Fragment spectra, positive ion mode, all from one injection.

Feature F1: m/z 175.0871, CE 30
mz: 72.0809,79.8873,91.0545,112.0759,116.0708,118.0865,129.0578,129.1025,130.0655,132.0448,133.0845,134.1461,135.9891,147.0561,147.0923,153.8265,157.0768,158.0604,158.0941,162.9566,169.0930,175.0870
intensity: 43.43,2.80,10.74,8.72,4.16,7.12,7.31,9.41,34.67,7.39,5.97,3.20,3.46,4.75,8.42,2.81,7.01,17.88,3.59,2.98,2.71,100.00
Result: Ion formula probably C10H11N2O+. (p = 0.59).
Peak assignments: 175.0870 = C10H11N2O+ precursor | 158.0604 = C10H8NO+ | 157.0768 = C10H9N2+ | 147.0923 = C9H11N2+ | 147.0561 = C8H7N2O+ | 132.0448 = C8H6NO+ | 130.0655 = C9H8N+ | 129.0578 = C9H7N+• | 91.0545 = C7H7+

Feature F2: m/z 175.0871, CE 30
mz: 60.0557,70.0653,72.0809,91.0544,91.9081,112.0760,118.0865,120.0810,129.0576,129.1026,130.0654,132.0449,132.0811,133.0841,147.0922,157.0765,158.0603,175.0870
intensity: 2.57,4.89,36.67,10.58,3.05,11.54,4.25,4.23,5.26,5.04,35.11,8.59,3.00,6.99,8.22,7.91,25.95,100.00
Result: Ion formula probably C10H11N2O+. (p = 0.59).
Peak assignments: 175.0870 = C10H11N2O+ precursor | 158.0603 = C10H8NO+ | 157.0765 = C10H9N2+ | 147.0922 = C9H11N2+ | 132.0811 = C9H10N+ | 132.0449 = C8H6NO+ | 130.0654 = C9H8N+ | 129.0576 = C9H7N+• | 120.0810 = C8H10N+ | 91.0544 = C7H7+ | 70.0653 = C4H8N+

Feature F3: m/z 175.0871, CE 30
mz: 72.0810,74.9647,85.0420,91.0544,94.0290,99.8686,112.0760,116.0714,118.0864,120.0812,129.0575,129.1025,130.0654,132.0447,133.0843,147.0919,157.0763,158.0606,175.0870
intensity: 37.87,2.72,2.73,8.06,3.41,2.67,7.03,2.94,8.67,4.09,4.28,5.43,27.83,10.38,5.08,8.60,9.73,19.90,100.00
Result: Ion formula probably C10H11N2O+. (p = 0.59).
Peak assignments: 175.0870 = C10H11N2O+ precursor | 158.0606 = C10H8NO+ | 157.0763 = C10H9N2+ | 147.0919 = C9H11N2+ | 132.0447 = C8H6NO+ | 130.0654 = C9H8N+ | 129.0575 = C9H7N+• | 120.0812 = C8H10N+ | 94.0290 = C5H4NO+ | 91.0544 = C7H7+

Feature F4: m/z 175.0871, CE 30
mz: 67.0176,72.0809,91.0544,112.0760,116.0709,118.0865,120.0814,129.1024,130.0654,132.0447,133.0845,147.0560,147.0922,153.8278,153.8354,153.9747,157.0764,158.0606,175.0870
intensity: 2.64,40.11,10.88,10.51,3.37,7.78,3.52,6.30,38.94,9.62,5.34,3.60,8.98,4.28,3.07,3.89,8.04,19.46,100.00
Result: Ion formula probably C10H11N2O+. (p = 0.59).
Peak assignments: 175.0870 = C10H11N2O+ precursor | 158.0606 = C10H8NO+ | 157.0764 = C10H9N2+ | 147.0922 = C9H11N2+ | 147.0560 = C8H7N2O+ | 132.0447 = C8H6NO+ | 130.0654 = C9H8N+ | 120.0814 = C8H10N+ | 91.0544 = C7H7+ | 67.0176 = C4H3O+

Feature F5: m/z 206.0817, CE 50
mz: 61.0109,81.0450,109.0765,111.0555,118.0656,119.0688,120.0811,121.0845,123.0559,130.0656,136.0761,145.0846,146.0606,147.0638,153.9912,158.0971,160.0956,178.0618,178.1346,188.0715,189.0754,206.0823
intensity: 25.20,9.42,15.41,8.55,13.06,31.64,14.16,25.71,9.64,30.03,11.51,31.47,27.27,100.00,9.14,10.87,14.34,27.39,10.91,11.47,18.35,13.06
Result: Ion formula probably C11H12NO3+. Some main peaks are unassigned, so the spectrum may be mixed.

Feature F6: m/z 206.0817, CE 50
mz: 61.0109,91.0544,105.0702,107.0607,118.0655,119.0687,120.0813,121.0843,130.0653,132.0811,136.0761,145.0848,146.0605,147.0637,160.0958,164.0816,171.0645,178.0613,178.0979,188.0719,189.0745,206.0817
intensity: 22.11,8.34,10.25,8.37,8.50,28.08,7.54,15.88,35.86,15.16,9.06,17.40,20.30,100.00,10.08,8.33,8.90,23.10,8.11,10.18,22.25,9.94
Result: Ion formula probably C11H12NO3+. Some main peaks are unassigned, so the spectrum may be mixed.

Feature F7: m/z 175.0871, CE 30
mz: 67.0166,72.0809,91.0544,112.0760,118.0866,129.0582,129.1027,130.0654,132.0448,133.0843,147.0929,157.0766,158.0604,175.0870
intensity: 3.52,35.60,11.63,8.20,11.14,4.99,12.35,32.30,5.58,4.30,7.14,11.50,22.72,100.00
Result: Ion formula probably C10H11N2O+. (p = 0.59).
Peak assignments: 175.0870 = C10H11N2O+ precursor | 158.0604 = C10H8NO+ | 157.0766 = C10H9N2+ | 147.0929 = C9H11N2+ | 132.0448 = C8H6NO+ | 130.0654 = C9H8N+ | 129.0582 = C9H7N+• | 91.0544 = C7H7+

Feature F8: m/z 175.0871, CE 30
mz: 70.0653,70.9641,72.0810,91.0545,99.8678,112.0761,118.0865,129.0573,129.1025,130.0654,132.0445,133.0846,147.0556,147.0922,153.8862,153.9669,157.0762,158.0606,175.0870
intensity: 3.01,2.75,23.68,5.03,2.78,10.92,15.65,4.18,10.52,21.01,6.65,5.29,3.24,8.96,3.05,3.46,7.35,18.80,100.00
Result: Ion formula probably C10H11N2O+. (p = 0.59).
Peak assignments: 175.0870 = C10H11N2O+ precursor | 158.0606 = C10H8NO+ | 157.0762 = C10H9N2+ | 147.0922 = C9H11N2+ | 147.0556 = C8H7N2O+ | 132.0445 = C8H6NO+ | 130.0654 = C9H8N+ | 129.0573 = C9H7N+• | 91.0545 = C7H7+ | 70.0653 = C4H8N+

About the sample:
Sample origin: Bacteroides uniformis
Acquired on: Thermo Orbitrap Exploris 480
Run details: medium: tryptic soy broth; strain: strain C5; material: culture supernatant; chromatography: Reversed phase; CORTECS UPLC T3 (50 x 2.1mm, 1.6um); sample source: Human gut bacteria; condition: Control
Data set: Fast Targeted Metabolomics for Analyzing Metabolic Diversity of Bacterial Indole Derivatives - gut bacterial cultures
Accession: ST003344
